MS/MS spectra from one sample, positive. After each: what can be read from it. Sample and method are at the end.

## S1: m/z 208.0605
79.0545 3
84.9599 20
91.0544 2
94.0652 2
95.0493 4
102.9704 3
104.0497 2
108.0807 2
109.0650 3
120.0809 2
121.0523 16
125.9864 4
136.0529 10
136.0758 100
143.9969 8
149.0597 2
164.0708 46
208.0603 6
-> Ion C10H10NO4+, likely [M+H]+ of C10H9NO4; structure open. Confidence 0.74. tR 2.3 min.
Fragment ions: 208.0603: precursor; 164.0708: C9H10NO2+; 136.0758: C8H10NO+; 121.0523: C7H7NO+•; 95.0493: C6H7O+

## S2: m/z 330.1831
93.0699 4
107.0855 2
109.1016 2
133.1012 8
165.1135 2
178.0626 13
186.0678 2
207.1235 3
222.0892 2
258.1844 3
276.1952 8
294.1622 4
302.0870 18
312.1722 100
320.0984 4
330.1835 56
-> Mass differences fit H2O to 312.1722. Small ions: 133.1012 C10H13+. Ranked ion formulas (unconfirmed): C17H29ClNO3+, score 0.09; C18H29KNO2+, score 0.08. tR 2.3 min.

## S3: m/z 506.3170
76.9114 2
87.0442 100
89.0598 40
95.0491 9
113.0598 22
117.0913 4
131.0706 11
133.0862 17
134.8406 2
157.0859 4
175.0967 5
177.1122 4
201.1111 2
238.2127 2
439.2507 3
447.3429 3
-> Best ion formula, uncertain: C21H48NO12+. Likely class: Organooxygen compounds. Confidence 0.69. tR 2.3 min.
Fragment ions: 175.0967: C8H15O4+; 133.0862: C6H13O3+; 131.0706: C6H11O3+; 113.0598: C6H9O2+; 95.0491: C6H7O+; 89.0598: C4H9O2+; 87.0442: C4H7O2+
Chance of each structure for C21H44O12 [M+NH4]+: OCCOCCOCC(COCCOCCO)(COCCOCCO)COCCOCCO (0.10); COC(O)COCCOCCOCCOCCOCCOCCOCCOCCOCCO (0.05); something else (0.85)

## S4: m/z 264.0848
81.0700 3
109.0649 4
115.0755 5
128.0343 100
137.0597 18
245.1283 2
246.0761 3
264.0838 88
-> Ion C11H15NNaO5+, likely [M+Na]+ of C11H15NO5; structure open. Likely class: Carboxylic acids and derivatives. Confidence 0.86. tR 2.3 min.
Fragment ions: 264.0838: precursor; 137.0597: C8H9O2+; 128.0343: C5H6NO3+; 115.0755: C6H11O2+; 109.0649: C7H9O+
Chance of each structure for C11H15NO5 [M+Na]+: COc1cc(CNC(CO)C(=O)O)ccc1O (0.16); O=C(O)C(CO)NCCc1c(O)cccc1O (0.03); O=C(O)C(CO)NCCc1ccc(O)c(O)c1 (in silico) (0.03); something else (0.78)

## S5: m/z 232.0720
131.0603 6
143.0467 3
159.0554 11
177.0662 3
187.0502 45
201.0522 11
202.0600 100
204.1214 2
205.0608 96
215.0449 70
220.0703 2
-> Ion C11H10N3O3+, likely [M+H]+ of C11H9N3O3; structure open. Confidence 0.95. tR 2.3 min.
Fragment ions: 215.0449: C11H7N2O3+; 205.0608: C10H9N2O3+; 201.0522: C10H7N3O2+•; 187.0502: C10H7N2O2+; 159.0554: C9H7N2O+; 131.0603: C8H7N2+
Chance of each structure for C11H9N3O3 [M+H]+: NC(=O)c1cc(O)c(O)c(-c2ccccn2)n1 (in silico) (0.11); something else (0.89)

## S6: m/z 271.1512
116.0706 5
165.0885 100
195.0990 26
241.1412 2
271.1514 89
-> No confident match or formula. tR 2.3 min.

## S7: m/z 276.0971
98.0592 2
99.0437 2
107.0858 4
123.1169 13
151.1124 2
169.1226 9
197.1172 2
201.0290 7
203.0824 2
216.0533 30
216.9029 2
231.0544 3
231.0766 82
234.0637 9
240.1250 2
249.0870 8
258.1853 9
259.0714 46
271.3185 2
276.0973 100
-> Mass differences fit NH3 to 259.0714, CH3NO to 231.0766. Ranked ion formulas (unconfirmed): C13H14N3O4+, score 0.87. The first would be C13H13N3O4 as [M+H]+. Under C13H14N3O4+: main product ions: 259.0714 C13H11N2O4+, 249.0870 C12H13N2O4+, 231.0766 C12H11N2O3+, 107.0858 C8H11+. tR 2.4 min.

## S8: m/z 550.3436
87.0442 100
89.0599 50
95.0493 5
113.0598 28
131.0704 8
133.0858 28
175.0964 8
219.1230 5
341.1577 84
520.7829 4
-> Ion C23H52NO13+, likely [M+NH4]+ of C23H48O13; structure open. Confidence 0.71. tR 2.4 min.
Fragment ions: 219.1230: C10H19O5+; 175.0964: C8H15O4+; 133.0858: C6H13O3+; 131.0704: C6H11O3+; 113.0598: C6H9O2+; 95.0493: C6H7O+; 89.0599: C4H9O2+; 87.0442: C4H7O2+
Chance of each structure for C23H48O13 [M+NH4]+: COC(O)COCCOCCOCCOCCOCCOCCOCCOCCOCCOCCO (0.18); OCCOCCOCCOCC(COCCOCCO)(COCCOCCO)COCCOCCO (0.04); something else (0.78)

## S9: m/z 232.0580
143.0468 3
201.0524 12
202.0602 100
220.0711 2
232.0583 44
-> Ion C10H11NNaO4+, likely [M+Na]+ of C10H11NO4; structure open. tR 2.4 min.

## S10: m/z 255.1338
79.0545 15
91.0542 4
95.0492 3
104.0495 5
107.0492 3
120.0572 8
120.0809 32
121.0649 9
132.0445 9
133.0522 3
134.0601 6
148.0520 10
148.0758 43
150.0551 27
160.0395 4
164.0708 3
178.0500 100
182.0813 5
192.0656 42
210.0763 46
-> Best ion formula, uncertain: C12H19N2O4+. Confidence 0.86. tR 2.4 min.
Fragment ions: 210.0763: C10H12NO4+; 192.0656: C10H10NO3+; 182.0813: C9H12NO3+; 178.0500: C9H8NO3+; 160.0395: C9H6NO2+; 150.0551: C8H8NO2+; 148.0758: C9H10NO+; 134.0601: C8H8NO+; 132.0445: C8H6NO+; 121.0649: C8H9O+; 120.0809: C8H10N+; 104.0495: C7H6N+; 91.0542: C7H7+; 79.0545: C6H7+

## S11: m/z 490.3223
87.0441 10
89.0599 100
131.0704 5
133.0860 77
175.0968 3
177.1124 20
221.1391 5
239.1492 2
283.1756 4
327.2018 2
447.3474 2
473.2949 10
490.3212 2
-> Likely COCCOCCOCCOCCOCCOCCOCCOCCOCCOCCO (C21H44O11, [M+NH4]+). Likely class: Organooxygen compounds. Confidence 0.72. tR 2.4 min.
Fragment ions: 490.3212: precursor; 473.2949: C21H45O11+; 221.1391: C10H21O5+; 177.1124: C8H17O4+; 133.0860: C6H13O3+; 131.0704: C6H11O3+; 89.0599: C4H9O2+; 87.0441: C4H7O2+
Chance of each structure for C21H44O11 [M+NH4]+: COCCOCCOCCOCCOCCOCCOCCOCCOCCOCCO (0.72); something else (0.28)

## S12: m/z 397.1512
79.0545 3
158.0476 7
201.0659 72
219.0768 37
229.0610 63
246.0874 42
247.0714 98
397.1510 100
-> Ion C20H21N4O5+, likely [M+H]+ of C20H20N4O5; structure open. Confidence 0.72. tR 2.5 min.
Fragment ions: 397.1510: precursor; 247.0714: C12H11N2O4+; 246.0874: C12H12N3O3+; 229.0610: C12H9N2O3+; 219.0768: C11H11N2O3+; 201.0659: C11H9N2O2+

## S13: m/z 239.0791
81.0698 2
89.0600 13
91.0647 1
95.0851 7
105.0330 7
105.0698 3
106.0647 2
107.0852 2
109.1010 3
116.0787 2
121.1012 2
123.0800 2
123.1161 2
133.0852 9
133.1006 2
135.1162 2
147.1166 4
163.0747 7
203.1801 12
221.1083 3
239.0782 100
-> The ion is C12H12N2NaO2+. This ion alone may not settle the call. tR 2.5 min.

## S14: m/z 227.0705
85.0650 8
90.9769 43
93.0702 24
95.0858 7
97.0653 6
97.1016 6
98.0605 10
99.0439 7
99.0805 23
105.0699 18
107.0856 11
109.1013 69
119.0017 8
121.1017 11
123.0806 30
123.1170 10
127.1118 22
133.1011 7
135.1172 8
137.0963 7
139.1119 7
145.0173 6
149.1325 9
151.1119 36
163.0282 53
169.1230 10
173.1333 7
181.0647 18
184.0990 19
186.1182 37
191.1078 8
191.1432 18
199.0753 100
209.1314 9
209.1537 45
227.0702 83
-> Best ion formula, uncertain: C14H11O3+. Much of the strong signal is not assigned to this ion. tR 2.5 min.

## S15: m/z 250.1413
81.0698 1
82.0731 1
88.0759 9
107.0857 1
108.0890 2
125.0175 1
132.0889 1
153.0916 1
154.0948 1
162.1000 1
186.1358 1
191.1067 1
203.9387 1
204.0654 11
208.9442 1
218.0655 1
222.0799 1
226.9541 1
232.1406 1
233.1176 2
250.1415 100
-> The ion is C12H21NNaO3+. This ion alone may not settle the call. tR 2.5 min.

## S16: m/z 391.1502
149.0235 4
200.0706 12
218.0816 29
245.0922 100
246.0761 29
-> Best ion formula, uncertain: C19H23N2O7+. Confidence 0.53. tR 2.5 min.
Fragment ions: 246.0761: C13H12NO4+; 245.0922: C13H13N2O3+; 218.0816: C12H12NO3+; 200.0706: C12H10NO2+

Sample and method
Organism or sample type: Amycolatopsis
Instrument: Q-Exactive
Preparation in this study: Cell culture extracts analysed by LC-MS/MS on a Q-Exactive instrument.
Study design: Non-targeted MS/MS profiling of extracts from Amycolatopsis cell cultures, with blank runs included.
Method: Q-Exactive LC-MS/MS
Material: cell culture extract
Project: Amycolatopsis Extracts
Tags: Amycolatopsis, LC-MS/MS, extracts
Repository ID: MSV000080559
